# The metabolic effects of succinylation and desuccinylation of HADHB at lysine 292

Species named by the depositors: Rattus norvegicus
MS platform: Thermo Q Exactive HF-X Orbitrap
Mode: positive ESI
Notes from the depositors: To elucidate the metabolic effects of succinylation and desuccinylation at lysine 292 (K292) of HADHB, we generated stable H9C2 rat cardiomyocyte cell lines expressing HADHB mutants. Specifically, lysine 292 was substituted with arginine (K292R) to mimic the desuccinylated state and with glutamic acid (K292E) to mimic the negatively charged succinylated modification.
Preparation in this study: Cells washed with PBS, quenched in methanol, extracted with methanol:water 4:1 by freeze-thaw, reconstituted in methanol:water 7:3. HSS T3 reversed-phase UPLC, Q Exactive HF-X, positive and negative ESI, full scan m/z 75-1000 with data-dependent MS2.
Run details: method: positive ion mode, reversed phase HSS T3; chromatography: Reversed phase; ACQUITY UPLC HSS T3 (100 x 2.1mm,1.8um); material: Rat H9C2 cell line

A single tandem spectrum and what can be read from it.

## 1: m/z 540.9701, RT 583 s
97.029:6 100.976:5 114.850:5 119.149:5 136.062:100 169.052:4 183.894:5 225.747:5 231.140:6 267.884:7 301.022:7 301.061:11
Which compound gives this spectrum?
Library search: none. Formula: undetermined. By mass alone: 136.062 C5H6N5+, 97.029 C5H5O2+.
